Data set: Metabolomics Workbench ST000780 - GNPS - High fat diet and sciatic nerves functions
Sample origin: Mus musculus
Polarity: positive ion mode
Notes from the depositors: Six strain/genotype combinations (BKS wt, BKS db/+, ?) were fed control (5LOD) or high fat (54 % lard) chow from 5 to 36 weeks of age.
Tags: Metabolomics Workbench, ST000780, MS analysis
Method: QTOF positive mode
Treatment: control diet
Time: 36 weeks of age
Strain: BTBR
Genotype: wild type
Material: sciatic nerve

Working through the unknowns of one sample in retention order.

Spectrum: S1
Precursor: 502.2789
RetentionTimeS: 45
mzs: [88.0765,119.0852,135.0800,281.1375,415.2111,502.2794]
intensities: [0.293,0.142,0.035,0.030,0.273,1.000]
Candidate ion formulas, none certain: C28H40NO7+ (95% of fragment height). Under C28H40NO7+: fragments: 415.2111 C24H31O6+, 281.1375 C15H21O5+, 135.0800 C9H11O+, 119.0852 C9H11+. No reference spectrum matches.

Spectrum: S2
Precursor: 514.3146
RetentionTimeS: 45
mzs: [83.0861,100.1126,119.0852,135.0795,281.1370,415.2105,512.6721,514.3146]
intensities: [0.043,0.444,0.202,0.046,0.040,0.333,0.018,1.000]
Candidate ion formulas, none certain: C30H44NO6+ (88% of fragment height). Under C30H44NO6+: peaks explained: 415.2105 C24H31O6+, 281.1370 C15H21O5+, 135.0795 C9H11O+, 119.0852 C9H11+, 100.1126 C6H14N+, 83.0861 C6H11+. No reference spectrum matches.

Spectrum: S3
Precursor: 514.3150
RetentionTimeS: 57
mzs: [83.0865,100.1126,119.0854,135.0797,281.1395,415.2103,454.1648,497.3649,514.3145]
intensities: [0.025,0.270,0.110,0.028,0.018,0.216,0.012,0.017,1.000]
Candidate ion formulas, none certain: C30H44NO6+ (79% of fragment height). Under C30H44NO6+: fragment formulas: 415.2103 C24H31O6+, 281.1395 C15H21O5+, 135.0797 C9H11O+, 119.0854 C9H11+, 100.1126 C6H14N+, 83.0865 C6H11+. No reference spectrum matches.

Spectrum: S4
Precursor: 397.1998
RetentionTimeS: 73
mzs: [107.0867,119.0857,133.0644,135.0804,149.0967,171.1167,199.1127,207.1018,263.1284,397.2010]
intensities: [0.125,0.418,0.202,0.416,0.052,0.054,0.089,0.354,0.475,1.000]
Ion formula probably C24H29O5+. (p = 0.58).
Ranked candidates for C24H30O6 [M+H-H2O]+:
- Dimethyldibenzylidene sorbitol, Cc1ccc(C2OC3COC(c4ccc(C)c(C)c4)OC3C(C(O)CO)O2)cc1C 0.10
- Cc1cc(C)cc(C2OC3COC(c4cc(C)cc(C)c4)OC3C(C(O)CO)O2)c1 0.03
- not listed 0.87
Annotated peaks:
- m/z 397.2010 C24H29O5+ precursor
- m/z 263.1284 C15H19O4+ (loss of C9H10O)
- m/z 207.1018 C12H15O3+ (loss of C12H14O2)
- m/z 199.1127 C14H15O+ (loss of C10H14O4)
- m/z 171.1167 C13H15+
- m/z 149.0967 C10H13O+
- m/z 135.0804 C9H11O+
- m/z 133.0644 C9H9O+
- m/z 119.0857 C9H11+
- m/z 107.0867 C8H11+

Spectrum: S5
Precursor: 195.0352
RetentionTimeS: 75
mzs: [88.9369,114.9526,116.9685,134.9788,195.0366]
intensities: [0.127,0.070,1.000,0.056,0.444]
Reads as inorganic or metal-containing ion. (p = 0.80)

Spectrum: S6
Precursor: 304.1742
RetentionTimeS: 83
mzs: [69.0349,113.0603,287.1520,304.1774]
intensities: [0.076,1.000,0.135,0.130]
[M+NH4]+ of C14H22O6; a weak lead is C=C(C)C(=O)OCCOCCOCCOC(=O)C(=C)C or something close to it. Class: Carboxylic acids and derivatives. (p = 0.52).
Ranked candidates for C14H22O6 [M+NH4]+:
- C=C(C)C(=O)OCCOCCOCCOC(=O)C(=C)C 0.47
- not listed 0.53
Annotated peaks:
- m/z 304.1774 C14H26NO6+ precursor
- m/z 113.0603 C6H9O2+ (loss of C8H17NO4)

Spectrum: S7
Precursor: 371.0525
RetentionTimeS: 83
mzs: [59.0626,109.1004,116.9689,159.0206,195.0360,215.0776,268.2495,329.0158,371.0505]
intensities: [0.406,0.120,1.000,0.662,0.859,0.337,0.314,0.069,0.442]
Reads as metal adduct ion. A better scan would help confirm this. (p = 0.71)

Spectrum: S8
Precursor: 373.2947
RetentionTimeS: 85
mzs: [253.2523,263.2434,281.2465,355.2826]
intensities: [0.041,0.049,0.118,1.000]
Tentatively the lipid MG 18:1;O (C21H40O5, [M+H]+). (p = 0.66).
Annotated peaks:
- m/z 355.2826 C21H39O4+ (loss of H2O)
- m/z 281.2465 C18H33O2+ (loss of C3H8O3)
- m/z 253.2523 C17H33O+ (loss of C4H8O4)

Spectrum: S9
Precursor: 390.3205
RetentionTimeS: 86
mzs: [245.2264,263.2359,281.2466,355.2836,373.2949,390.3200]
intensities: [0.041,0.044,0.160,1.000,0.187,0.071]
Ion C21H44NO5+, likely [M+NH4]+ of C21H40O5; structure open. Class: Glycerolipids. (p = 0.99).
Annotated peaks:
- m/z 390.3200 C21H44NO5+ precursor
- m/z 373.2949 C21H41O5+ (loss of NH3)
- m/z 355.2836 C21H39O4+ (loss of H2O + NH3)
- m/z 281.2466 C18H33O2+ (loss of C3H11NO3)
- m/z 263.2359 C18H31O+ (loss of C3H13NO4)
- m/z 245.2264 C18H29+ (loss of C3H15NO5)

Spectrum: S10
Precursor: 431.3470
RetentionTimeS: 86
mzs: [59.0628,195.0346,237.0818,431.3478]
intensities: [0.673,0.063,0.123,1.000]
Ion formula C23H47N2O5+; adduct and structure open. This ion alone may not settle the call.

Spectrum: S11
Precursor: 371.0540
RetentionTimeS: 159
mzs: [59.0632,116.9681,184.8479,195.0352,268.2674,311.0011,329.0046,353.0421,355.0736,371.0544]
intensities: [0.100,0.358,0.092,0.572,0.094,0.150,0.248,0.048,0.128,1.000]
Reads as metal adduct ion. A better scan would help confirm this. (p = 0.72)

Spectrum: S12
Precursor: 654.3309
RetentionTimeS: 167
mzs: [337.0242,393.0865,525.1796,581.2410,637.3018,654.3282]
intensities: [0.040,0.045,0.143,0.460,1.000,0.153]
Tentatively CC(C)(C)c1ccc(OP2(=O)OCC3(CO2)COP(=O)(Oc2ccc(C(C)(C)C)cc2C(C)(C)C)OC3)c(C(C)(C)C)c1 (C33H50O8P2, [M+NH4]+). (p = 0.63).
Ranked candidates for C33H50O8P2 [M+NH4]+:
- CC(C)(C)c1ccc(OP2(=O)OCC3(CO2)COP(=O)(Oc2ccc(C(C)(C)C)cc2C(C)(C)C)OC3)c(C(C)(C)C)c1 0.63
- not listed 0.37
Annotated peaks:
- m/z 654.3282 C33H54NO8P2+ precursor
- m/z 637.3018 C33H51O8P2+ (loss of NH3)
- m/z 581.2410 C29H43O8P2+ (loss of C4H11N)
- m/z 525.1796 C25H35O8P2+ (loss of C8H19N)
- m/z 393.0865 C15H23O8P2+

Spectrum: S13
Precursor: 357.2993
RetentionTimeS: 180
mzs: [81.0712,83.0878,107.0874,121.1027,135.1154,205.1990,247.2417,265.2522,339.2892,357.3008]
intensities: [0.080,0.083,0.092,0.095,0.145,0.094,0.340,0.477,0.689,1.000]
Ion formula C21H41O4+; adduct and structure open. Class: Glycerolipids. A better scan would help confirm this. (p = 0.98).
Annotated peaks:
- m/z 357.3008 C21H41O4+ precursor
- m/z 339.2892 C21H39O3+ (loss of H2O)
- m/z 265.2522 C18H33O+ (loss of C3H8O3)
- m/z 247.2417 C18H31+ (loss of C3H10O4)

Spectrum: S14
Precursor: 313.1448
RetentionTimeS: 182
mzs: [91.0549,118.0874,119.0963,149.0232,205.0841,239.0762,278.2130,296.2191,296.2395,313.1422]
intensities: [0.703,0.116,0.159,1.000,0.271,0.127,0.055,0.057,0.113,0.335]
By mass alone: 118.0874 C5H12NO2+, 91.0549 C7H7+. No confident formula. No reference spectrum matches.

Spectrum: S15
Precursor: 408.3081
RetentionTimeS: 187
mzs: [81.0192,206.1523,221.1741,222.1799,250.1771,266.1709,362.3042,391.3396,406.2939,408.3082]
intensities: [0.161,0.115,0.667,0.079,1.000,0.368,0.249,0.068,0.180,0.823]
Ion formula probably C24H42NO4+. A better scan would help confirm this.

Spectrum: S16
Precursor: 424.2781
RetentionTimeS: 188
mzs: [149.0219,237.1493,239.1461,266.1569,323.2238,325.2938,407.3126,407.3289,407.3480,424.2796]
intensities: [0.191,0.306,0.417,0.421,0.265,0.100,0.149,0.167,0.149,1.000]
No confident formula. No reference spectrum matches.

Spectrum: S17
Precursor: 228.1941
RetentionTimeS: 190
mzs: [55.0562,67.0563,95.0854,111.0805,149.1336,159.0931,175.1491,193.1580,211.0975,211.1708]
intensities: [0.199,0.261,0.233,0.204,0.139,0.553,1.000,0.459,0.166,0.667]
Losses from the precursor: H2O + NH3 to 193.1580. By mass alone: 95.0854 C7H11+. No confident formula. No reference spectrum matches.

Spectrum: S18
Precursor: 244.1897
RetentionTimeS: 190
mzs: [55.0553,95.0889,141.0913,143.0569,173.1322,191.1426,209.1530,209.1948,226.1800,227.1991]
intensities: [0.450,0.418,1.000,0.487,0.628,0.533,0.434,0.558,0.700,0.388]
Losses from the precursor: H2O to 226.1800, H2O + NH3 to 209.1530. Candidate ion formulas, none certain: C13H26NO3+ (46% of fragment height). The first would be C13H25NO3 as [M+H]+. Under C13H26NO3+: main product ions: 226.1800 C13H24NO2+, 209.1530 C13H21O2+, 191.1426 C13H19O+, 173.1322 C13H17+, 141.0913 C8H13O2+, 55.0553 C4H7+. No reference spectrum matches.

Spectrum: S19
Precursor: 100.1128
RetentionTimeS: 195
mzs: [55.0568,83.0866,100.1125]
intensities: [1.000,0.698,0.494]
Losses from the precursor: NH3 to 83.0866. By mass alone: 83.0866 C6H11+. No confident formula. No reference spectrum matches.

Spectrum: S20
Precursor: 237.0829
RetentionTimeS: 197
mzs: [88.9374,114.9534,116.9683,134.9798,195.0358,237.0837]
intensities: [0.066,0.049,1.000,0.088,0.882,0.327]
Probably not a sample metabolite as such: calcium adduct ion, CaC8H21O3S+. (p = 0.93)

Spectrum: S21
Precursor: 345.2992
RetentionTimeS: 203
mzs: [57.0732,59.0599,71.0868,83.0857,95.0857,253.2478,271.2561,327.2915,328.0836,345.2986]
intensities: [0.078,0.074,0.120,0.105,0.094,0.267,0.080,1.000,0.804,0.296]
Ion formula C20H41O4+; adduct and structure open. A better scan would help confirm this.

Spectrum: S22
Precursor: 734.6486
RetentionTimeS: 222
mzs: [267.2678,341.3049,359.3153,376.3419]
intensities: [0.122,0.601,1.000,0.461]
Tentatively the lipid MG 18:0 (C21H42O4, [2M+NH4]+). This ion alone may not settle the call. (p = 0.68).
Annotated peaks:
- m/z 376.3419 C21H46NO4+
- m/z 359.3153 C21H43O4+
- m/z 341.3049 C21H41O3+
- m/z 267.2678 C18H35O+

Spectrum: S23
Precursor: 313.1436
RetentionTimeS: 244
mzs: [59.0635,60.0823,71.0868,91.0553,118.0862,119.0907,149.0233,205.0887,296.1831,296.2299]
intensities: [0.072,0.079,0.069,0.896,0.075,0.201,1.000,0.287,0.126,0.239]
By mass alone: 118.0862 C5H12NO2+, 91.0553 C7H7+. No confident formula. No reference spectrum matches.

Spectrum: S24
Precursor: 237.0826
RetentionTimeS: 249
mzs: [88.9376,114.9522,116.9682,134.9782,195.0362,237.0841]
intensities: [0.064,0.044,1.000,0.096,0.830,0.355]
Probably not a sample metabolite as such: calcium adduct ion, CaC8H21O3S+. (p = 0.93)

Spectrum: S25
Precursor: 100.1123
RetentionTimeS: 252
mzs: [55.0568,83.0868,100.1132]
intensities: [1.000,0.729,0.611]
Ion formula C6H14N+; adduct and structure open.

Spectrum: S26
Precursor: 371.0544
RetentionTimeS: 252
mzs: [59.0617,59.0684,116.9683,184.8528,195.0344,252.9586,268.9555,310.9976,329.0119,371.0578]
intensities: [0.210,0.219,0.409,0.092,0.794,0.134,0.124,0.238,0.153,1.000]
Reads as metal adduct ion. A better scan would help confirm this. (p = 0.74)

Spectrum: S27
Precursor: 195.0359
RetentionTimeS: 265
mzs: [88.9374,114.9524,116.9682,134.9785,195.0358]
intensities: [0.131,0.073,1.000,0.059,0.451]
Reads as inorganic or metal-containing ion. (p = 0.80)

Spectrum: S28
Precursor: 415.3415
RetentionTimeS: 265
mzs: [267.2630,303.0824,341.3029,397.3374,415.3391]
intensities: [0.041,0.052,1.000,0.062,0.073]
Ion formula probably C24H47O5+. A better scan would help confirm this.

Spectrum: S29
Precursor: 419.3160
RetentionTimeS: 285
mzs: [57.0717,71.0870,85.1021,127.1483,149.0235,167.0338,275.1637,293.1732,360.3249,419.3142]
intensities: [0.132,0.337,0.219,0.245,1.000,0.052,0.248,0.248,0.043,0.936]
[M+H]+ of C26H42O4; probably Diisononyl phthalate, CC(C)CCCCCCOC(=O)c1ccccc1C(=O)OCCCCCCC(C)C or a near isomer. Class: Benzene and substituted derivatives. (p = 0.76).
Ranked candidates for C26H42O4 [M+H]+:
- Diisononyl phthalate, CC(C)CCCCCCOC(=O)c1ccccc1C(=O)OCCCCCCC(C)C 0.76
- Bis(3,5,5-trimethylhexyl) phthalate, CC(CCOC(=O)c1ccccc1C(=O)OCCC(C)CC(C)(C)C)CC(C)(C)C 0.08
- not listed 0.16
Annotated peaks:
- m/z 419.3142 C26H43O4+ precursor
- m/z 293.1732 C17H25O4+ (loss of C9H18)
- m/z 275.1637 C17H23O3+ (loss of C9H20O)
- m/z 167.0338 C8H7O4+
- m/z 149.0235 C8H5O3+
- m/z 127.1483 C9H19+
- m/z 85.1021 C6H13+

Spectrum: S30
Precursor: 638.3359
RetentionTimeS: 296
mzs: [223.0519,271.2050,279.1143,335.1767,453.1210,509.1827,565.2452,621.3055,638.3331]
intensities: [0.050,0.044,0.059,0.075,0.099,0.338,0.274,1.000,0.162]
Ion formula probably C33H54NO7P2+.

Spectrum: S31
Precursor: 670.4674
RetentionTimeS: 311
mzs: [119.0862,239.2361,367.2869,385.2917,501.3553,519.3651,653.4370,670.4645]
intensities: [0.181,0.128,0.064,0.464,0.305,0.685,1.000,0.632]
Ion formula probably C40H64NO7+.

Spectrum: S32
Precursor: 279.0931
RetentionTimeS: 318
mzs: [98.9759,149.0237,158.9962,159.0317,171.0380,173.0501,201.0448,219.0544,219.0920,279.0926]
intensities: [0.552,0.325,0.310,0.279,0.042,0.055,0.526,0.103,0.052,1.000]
Ion formula C18H16OP+; adduct and structure open. Some main peaks are unassigned, so the spectrum may be mixed.

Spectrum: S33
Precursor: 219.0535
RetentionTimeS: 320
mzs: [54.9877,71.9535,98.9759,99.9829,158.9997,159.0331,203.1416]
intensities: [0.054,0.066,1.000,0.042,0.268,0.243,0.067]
Reads as metal adduct ion. (p = 0.60)

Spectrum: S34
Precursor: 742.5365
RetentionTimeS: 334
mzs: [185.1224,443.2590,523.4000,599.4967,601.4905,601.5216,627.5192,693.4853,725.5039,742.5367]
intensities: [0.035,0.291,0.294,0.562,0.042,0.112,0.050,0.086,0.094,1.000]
Likely the lipid PA 38:4 (C41H73O8P, [M+NH4]+). A better scan would help confirm this. (p = 0.70).
Annotated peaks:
- m/z 742.5367 C41H77NO8P+ precursor
- m/z 693.4853 C40H70O7P+ (loss of CH7NO)
- m/z 601.5216 C39H69O4+ (loss of C2H8NO4P)
- m/z 443.2590 C23H40O6P+
